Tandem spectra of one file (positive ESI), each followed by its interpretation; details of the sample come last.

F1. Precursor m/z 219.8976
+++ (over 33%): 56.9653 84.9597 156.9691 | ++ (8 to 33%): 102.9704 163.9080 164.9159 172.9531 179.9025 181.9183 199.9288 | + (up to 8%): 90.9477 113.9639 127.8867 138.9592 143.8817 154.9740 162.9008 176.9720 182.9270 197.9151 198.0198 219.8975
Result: Reads as inorganic or metal-containing ion. RT 12.1 min.

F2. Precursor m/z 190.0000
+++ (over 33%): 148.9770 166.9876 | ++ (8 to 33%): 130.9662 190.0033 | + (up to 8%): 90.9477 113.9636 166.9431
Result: Reads as inorganic or metal-containing ion. RT 12.1 min.

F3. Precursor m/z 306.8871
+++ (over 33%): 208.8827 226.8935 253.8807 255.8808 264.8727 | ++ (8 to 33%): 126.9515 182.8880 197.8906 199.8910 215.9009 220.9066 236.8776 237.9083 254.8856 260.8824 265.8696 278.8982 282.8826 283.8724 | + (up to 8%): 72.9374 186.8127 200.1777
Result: Reads as inorganic or metal-containing ion. RT 12.2 min.

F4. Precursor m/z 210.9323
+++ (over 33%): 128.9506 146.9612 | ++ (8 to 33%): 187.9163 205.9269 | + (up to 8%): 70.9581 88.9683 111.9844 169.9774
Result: Reads as inorganic or metal-containing ion. RT 12.2 min.

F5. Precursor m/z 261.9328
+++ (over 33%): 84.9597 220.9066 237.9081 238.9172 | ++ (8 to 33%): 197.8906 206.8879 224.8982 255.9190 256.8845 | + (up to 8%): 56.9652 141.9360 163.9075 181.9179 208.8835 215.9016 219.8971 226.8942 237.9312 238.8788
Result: Reads as inorganic or metal-containing ion. RT 12.2 min.

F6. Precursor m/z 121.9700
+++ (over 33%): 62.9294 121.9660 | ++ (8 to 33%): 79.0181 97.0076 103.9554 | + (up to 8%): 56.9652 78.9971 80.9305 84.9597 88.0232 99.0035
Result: Reads as inorganic or metal-containing ion. RT 12.3 min.

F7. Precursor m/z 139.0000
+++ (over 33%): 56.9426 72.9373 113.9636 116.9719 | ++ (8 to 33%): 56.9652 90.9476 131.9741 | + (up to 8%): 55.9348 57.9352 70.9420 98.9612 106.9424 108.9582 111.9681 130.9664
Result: Reads as inorganic or metal-containing ion. RT 12.3 min.

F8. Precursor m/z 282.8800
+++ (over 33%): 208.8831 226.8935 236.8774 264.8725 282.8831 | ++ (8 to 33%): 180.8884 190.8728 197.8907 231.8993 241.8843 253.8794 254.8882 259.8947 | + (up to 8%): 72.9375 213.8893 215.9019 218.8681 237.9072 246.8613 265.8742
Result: Reads as inorganic or metal-containing ion. RT 12.3 min.

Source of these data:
Acquired on: Q Exactive
Preparation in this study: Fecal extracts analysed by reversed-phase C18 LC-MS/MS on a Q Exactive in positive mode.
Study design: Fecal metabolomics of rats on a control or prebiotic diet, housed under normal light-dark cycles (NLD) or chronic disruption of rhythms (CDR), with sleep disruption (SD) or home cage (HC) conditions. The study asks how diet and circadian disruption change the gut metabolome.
Run type: medium control
Project: ONR Primary - Rat - fecal
